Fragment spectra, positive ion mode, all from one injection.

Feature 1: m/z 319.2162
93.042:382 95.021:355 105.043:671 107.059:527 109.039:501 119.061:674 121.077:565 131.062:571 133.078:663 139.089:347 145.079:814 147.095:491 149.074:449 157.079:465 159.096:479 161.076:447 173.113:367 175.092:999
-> Low-mass fragments fit 119.061 C7H7N2+. Retention time: 3.7 min.

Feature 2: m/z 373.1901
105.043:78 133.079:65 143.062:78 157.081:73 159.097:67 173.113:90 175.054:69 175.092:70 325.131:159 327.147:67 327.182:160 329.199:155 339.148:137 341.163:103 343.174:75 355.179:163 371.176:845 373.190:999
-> Losses from the precursor: H2O to 355.179, CH4O to 341.163, CO2 to 329.199. Retention time: 3.2 min.

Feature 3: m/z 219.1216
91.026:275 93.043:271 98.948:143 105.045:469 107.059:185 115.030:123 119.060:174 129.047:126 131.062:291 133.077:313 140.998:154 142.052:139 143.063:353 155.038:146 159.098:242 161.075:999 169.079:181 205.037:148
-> No confident match or formula. Retention time: 3.7 min.

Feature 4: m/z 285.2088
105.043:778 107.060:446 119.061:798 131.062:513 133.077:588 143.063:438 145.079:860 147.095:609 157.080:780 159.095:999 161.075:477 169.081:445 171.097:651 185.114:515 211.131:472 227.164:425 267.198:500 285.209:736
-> Losses from the precursor: H2O to 267.198. Low-mass fragments fit 119.061 C7H7N2+. Retention time: 4.1 min.

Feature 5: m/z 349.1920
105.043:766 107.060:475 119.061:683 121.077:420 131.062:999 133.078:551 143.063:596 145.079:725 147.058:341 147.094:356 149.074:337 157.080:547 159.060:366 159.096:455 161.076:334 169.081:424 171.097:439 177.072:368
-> Low-mass fragments fit 119.061 C7H7N2+. Retention time: 3.9 min.

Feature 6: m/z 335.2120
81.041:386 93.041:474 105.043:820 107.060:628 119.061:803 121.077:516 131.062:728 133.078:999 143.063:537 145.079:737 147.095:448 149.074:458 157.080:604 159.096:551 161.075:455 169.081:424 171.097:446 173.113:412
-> Low-mass fragments fit 119.061 C7H7N2+. Retention time: 3.6 min.

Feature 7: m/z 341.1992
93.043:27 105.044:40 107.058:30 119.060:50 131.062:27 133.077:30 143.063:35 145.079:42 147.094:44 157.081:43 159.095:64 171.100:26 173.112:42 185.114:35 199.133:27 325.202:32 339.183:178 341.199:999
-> Low-mass fragments fit 119.060 C7H7N2+, 105.044 C6H5N2+. Retention time: 4.1 min.

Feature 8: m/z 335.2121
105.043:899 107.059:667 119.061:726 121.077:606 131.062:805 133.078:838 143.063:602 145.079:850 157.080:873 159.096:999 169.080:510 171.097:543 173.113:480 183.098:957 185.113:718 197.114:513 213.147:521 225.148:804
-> Low-mass fragments fit 119.061 C7H7N2+. Retention time: 3.2 min.

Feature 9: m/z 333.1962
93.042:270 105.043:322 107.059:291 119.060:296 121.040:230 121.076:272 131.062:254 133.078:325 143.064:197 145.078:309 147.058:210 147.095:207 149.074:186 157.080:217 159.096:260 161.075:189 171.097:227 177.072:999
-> Low-mass fragments fit 119.060 C7H7N2+. Retention time: 4.0 min.

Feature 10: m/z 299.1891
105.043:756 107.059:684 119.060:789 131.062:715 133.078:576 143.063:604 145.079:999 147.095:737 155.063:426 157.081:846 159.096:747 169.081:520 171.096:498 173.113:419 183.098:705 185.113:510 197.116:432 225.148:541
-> Unknown. Retention time: 3.2 min.

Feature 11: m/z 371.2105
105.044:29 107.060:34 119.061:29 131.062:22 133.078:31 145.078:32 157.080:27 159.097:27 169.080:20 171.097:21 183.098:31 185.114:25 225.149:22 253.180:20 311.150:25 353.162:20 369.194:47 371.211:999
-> Low-mass fragments fit 119.061 C7H7N2+, 107.060 C6H7N2+. Retention time: 4.0 min.

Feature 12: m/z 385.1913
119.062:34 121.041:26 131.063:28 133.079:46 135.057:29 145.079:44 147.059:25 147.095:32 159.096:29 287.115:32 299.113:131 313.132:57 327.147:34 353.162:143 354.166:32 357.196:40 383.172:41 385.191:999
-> Losses from the precursor: CO to 357.196. Retention time: 3.4 min.

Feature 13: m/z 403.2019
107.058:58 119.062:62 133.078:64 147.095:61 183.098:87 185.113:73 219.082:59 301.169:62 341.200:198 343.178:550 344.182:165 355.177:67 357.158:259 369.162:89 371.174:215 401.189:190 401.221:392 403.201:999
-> Losses from the precursor: CH4O to 371.174, C2H6O to 357.158. Retention time: 3.2 min.

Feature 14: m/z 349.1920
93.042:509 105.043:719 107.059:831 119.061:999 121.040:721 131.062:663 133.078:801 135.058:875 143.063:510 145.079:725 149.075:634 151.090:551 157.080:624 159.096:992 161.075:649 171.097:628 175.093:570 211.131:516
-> Low-mass fragments fit 119.061 C7H7N2+. Retention time: 3.3 min.

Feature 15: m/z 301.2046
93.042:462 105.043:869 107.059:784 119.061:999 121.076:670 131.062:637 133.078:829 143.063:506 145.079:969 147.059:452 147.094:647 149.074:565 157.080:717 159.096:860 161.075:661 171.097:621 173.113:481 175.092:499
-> No confident match or formula. Retention time: 3.8 min.

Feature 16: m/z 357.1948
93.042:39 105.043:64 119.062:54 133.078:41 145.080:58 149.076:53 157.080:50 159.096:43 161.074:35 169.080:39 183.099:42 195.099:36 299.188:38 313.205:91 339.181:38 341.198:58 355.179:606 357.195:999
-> Losses from the precursor: CO2 to 313.205. Candidate ion formulas, none certain: C17H30N2O4P+ (score 0.42, explains 48%). Retention time: 3.8 min.

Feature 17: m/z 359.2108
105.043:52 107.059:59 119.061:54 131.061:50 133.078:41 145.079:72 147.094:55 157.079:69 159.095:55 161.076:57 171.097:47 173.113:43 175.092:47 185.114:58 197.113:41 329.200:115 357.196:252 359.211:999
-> Losses from the precursor: CH2O to 329.200. Low-mass fragments fit 119.061 C7H7N2+. Retention time: 3.1 min.

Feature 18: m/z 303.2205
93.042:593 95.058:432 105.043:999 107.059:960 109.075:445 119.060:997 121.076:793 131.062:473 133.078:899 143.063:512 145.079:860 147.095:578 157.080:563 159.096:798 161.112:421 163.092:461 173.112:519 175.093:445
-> Unknown. Retention time: 3.4 min.

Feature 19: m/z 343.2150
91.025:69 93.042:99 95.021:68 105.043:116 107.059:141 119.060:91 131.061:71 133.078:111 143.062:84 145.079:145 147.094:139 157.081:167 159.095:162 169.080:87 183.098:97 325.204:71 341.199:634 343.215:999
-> Losses from the precursor: H2O to 325.204. Low-mass fragments fit 119.060 C7H7N2+. Candidate ion formulas, none certain: C17H32N2O3P+ (score 0.08, explains 33%). Retention time: 3.6 min.

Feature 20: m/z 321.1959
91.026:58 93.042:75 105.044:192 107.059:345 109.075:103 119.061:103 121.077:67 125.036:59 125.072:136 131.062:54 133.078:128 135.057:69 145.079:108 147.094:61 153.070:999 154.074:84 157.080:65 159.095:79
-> Low-mass fragments fit 119.061 C7H7N2+. Retention time: 3.4 min.

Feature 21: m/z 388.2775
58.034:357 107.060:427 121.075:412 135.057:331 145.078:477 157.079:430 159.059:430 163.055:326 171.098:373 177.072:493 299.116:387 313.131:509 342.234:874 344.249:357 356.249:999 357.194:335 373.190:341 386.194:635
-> Losses from the precursor: CH4O to 356.249, C2H6O to 342.234. Low-mass fragments fit 107.060 C6H7N2+. Retention time: 3.3 min.

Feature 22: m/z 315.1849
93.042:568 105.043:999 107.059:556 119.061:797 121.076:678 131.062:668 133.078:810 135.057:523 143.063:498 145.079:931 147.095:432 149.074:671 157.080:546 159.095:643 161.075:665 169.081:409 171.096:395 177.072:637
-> Low-mass fragments fit 119.061 C7H7N2+. Retention time: 3.8 min.

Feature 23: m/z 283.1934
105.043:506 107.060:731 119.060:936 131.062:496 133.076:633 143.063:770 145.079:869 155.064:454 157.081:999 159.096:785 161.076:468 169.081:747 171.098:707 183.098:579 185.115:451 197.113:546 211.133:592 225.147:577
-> Low-mass fragments fit 119.060 C7H7N2+. Retention time: 3.2 min.

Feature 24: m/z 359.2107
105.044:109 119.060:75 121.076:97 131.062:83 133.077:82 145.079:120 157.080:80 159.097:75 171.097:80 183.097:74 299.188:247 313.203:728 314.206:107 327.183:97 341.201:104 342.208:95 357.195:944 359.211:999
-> Losses from the precursor: CH4O to 327.183. Low-mass fragments fit 119.060 C7H7N2+. Candidate ion formulas, none certain: C18H32ClN2O3+ (score 0.10, explains 52%). Retention time: 3.8 min.

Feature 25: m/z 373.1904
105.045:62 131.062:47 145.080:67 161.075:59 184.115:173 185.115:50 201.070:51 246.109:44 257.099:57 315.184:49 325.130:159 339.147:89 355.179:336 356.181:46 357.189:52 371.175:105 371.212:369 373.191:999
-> Losses from the precursor: H2O to 355.179. Low-mass fragments fit 105.045 C6H5N2+. Retention time: 3.7 min.

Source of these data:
Species: Sarcophyton glaucum
Acquired on: maXis
Sample metadata: extract: dichloromethane-methanol (1:1); setting: marine, 5-30 m depth; material: soft coral, dried; method: C18 reverse phase, ESI positive, maXis
Project: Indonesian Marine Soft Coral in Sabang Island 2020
